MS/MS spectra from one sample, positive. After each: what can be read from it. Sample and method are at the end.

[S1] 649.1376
187.059 (4, C8H11O5+), 331.101 (53), 332.104 (5), 340.016 (4), 341.024 (5), 411.027 (3, C18H12NaO10+), 649.137 (100, C27H30NaO17+ precursor)
Likely myricetin-3-rutinoside, CC1OC(OCC2OC(Oc3c(-c4cc(O)c(O)c(O)c4)oc4cc(O)cc(O)c4c3=O)C(O)C(O)C2O)C(O)C(O)C1O or a close isomer (C27H30O17, [M+Na]+). Class: Flavonoids. tR 3.5 min.
Candidates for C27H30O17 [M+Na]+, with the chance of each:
myricetin-3-rutinoside, CC1OC(OCC2OC(Oc3c(-c4cc(O)c(O)c(O)c4)oc4cc(O)cc(O)c4c3=O)C(O)C(O)C2O)C(O)C(O)C1O 0.16
other 0.84

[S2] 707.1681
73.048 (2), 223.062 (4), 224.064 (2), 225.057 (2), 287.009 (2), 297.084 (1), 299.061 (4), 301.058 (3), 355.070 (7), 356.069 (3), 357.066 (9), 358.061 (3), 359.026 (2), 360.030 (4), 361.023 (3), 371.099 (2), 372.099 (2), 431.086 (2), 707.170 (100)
Likely siloxane background ion. This scan alone may not settle the call. tR 10.0 min.

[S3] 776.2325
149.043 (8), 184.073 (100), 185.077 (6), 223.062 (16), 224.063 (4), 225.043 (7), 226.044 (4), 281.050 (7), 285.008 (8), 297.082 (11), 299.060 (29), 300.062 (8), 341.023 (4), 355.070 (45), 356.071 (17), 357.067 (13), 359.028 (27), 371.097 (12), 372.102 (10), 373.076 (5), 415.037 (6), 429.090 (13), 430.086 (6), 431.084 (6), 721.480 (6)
Likely siloxane background ion. tR 10.5 min.

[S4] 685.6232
105.068 (6, C8H9+), 355.301 (4, C25H39O+), 384.326 (59, C26H42NO+), 385.329 (18), 386.342 (100, C26H44NO+), 387.345 (33), 388.345 (6), 401.353 (25, C26H45N2O+), 402.357 (7), 403.368 (32, C26H47N2O+), 404.371 (5), 667.610 (21, C44H79N2O2+ (loss of H2O)), 668.616 (13)
Ion formula probably C44H81N2O3+. tR 11.1 min.
Candidates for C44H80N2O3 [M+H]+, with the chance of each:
CCCCCCCCCCCCCCCCCC(=O)NCc1cccc(CNC(=O)CCCCCCCCCCC(O)CCCCCC)c1 0.26
other 0.74

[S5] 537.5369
281.295 (14, C18H37N2+), 282.278 (100, C18H36NO+), 283.282 (18), 299.306 (22, C18H39N2O+), 300.308 (5)
Tentatively N-[2-(hexadecanoylamino)ethyl]hexadecanamide, CCCCCCCCCCCCCCCC(=O)NCCNC(=O)CCCCCCCCCCCCCCC or a related isomer (C34H68N2O2, [M+H]+). Class: Fatty Acyls. tR 12.0 min.
Candidates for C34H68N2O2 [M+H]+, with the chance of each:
N-[2-(hexadecanoylamino)ethyl]hexadecanamide, CCCCCCCCCCCCCCCC(=O)NCCNC(=O)CCCCCCCCCCCCCCC 0.68
other 0.32

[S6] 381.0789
137.057 (32), 154.082 (4), 191.036 (5), 200.041 (13), 203.051 (100, C6H12NaO6+), 204.053 (6)
Composition C15H18NaO10+; not identified further. This scan alone may not settle the call. tR 0.3 min.

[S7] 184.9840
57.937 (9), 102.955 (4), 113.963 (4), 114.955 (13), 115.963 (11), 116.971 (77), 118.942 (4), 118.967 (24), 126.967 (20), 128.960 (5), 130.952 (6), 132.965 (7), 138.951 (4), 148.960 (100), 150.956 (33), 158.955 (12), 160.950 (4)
Likely inorganic or metal-containing ion. tR 13.2 min.

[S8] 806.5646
86.096 (10, C5H12N+), 146.981 (100, C2H5NaO4P+), 164.992 (6), 184.072 (6), 207.998 (6), 467.257 (6), 601.514 (24), 602.524 (20), 623.501 (76), 624.509 (30), 625.501 (5), 745.497 (6), 747.491 (67, C41H73NaO8P+ (loss of C3H9N)), 748.498 (24), 749.503 (10), 804.541 (7), 806.570 (91, C44H82NNaO8P+ precursor)
Ion formula probably C44H82NNaO8P+. tR 9.5 min.

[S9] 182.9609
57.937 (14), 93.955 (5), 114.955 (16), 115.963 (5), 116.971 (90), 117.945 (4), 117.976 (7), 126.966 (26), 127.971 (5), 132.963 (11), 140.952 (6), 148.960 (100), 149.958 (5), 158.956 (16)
Likely inorganic or metal-containing ion. tR 13.2 min.

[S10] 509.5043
226.215 (19, C14H28NO+), 253.263 (11, C16H33N2+), 254.247 (88, C16H32NO+), 255.249 (16), 271.272 (17, C16H35N2O+), 272.281 (6), 281.292 (17, C18H37N2+), 282.278 (100, C18H36NO+), 283.279 (21), 284.286 (4), 299.307 (17), 310.308 (15, C20H40NO+), 311.308 (5), 327.334 (6, C20H43N2O+), 509.498 (5, C32H65N2O2+ precursor)
Tentatively N-[2-(tetradecanoylamino)ethyl]hexadecanamide, CCCCCCCCCCCCCCCC(=O)NCCNC(=O)CCCCCCCCCCCCC or a related isomer (C32H64N2O2, [M+H]+). tR 11.2 min.
Candidates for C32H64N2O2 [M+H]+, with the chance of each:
N-[2-(tetradecanoylamino)ethyl]hexadecanamide, CCCCCCCCCCCCCCCC(=O)NCCNC(=O)CCCCCCCCCCCCC 0.50
other 0.50

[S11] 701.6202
105.069 (4, C8H9+), 131.084 (4, C10H11+), 355.299 (9, C25H39O+), 384.326 (100, C26H42NO+), 385.328 (26), 401.352 (45, C26H45N2O+), 402.354 (12), 665.599 (32, C44H77N2O2+ (loss of 2 H2O)), 666.601 (14)
Ion formula probably C44H81N2O4+. tR 9.6 min.
Candidates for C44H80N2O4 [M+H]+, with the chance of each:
CCCCCCC(O)CCCCCCCCCCC(=O)NCc1cccc(CNC(=O)CCCCCCCCCCC(O)CCCCCC)c1 0.28
CCCCCCC(O)CCCCCCCCCCC(=O)NCc1ccc(CNC(=O)CCCCCCCCCCC(O)CCCCCC)cc1 0.17
CCCCCCCC(O)CCCCCCCCCC(=O)NCc1cccc(CNC(=O)CCCCCCCCCC(O)CCCCCCC)c1 0.03
other 0.52

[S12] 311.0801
92.049 (9, C6H6N+), 108.044 (33, C6H6NO+), 141.050 (4), 154.060 (13, C6H8N3O2+), 155.067 (8), 156.010 (34, C6H6NO2S+), 156.075 (100, C6H10N3O2+), 157.078 (6), 173.056 (7, C6H9N2O4+), 218.022 (5, C6H8N3O4S+ (loss of C6H7N)), 230.077 (4), 245.102 (10, C12H13N4O2+ (loss of H2O2S)), 311.080 (15, C12H15N4O4S+ precursor)
[M+H]+ of C12H14N4O4S, probably Sulfadimethoxine, COc1cc(NS(=O)(=O)c2ccc(N)cc2)nc(OC)n1. tR 4.4 min.
Candidates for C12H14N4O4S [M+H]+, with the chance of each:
Sulfadimethoxine, COc1cc(NS(=O)(=O)c2ccc(N)cc2)nc(OC)n1 0.79
sulphamoprine, COc1cc(OC)nc(NS(=O)(=O)c2ccc(N)cc2)n1 0.09
Sulfadoxine, COc1ncnc(NS(=O)(=O)c2ccc(N)cc2)c1OC 0.05
other 0.07

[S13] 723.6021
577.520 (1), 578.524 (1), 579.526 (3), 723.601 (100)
Ion formula probably C44H80N2NaO4+. Another ion of the same compound would help confirm this. tR 9.6 min.

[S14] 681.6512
100.111 (13, C6H14N+), 364.357 (23, C24H46NO+), 365.359 (7), 381.383 (98, C24H49N2O+), 382.386 (24), 645.628 (100, C42H81N2O2+ (loss of 2 H2O)), 646.633 (42), 647.632 (8), 663.640 (10, C42H83N2O3+ (loss of H2O))
Tentatively CCCCCCC(O)CCCCCCCCCCC(=O)NCCCCCCNC(=O)CCCCCCCCCCC(O)CCCCCC or a related isomer (C42H84N2O4, [M+H]+). tR 9.6 min.
Candidates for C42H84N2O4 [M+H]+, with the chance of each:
CCCCCCC(O)CCCCCCCCCCC(=O)NCCCCCCNC(=O)CCCCCCCCCCC(O)CCCCCC 0.51
CCCCCCCCC(O)CCCCCCCCC(=O)NCCCCCCNC(=O)CCCCCCCCC(O)CCCCCCCC 0.04
other 0.45

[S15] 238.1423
109.063 (12, C7H9O+), 119.084 (6, C9H11+), 121.087 (5), 136.110 (22, C9H14N+), 148.074 (17, C9H10NO+ (loss of C4H10O2)), 149.081 (4), 150.129 (6), 162.088 (4), 178.121 (100, C11H16NO+ (loss of C2H4O2)), 179.123 (9), 238.143 (8, C13H20NO3+ precursor)
C13H20NO3+; most likely C13H19NO3 as [M+H]+. No structure assigned. tR 5.4 min.

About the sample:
Source given for the study: food metagenome
Instrument: maXis
Study design: A large collection of diverse food and beverage samples analysed by untargeted LC-MS/MS under the Global FoodOmics protocol. The data are used to build a food chemical inventory and molecular family trees (Qemistree). There is no experimental intervention.
Method: dilution 1x
Title: GFOP - subsets - Qemistree
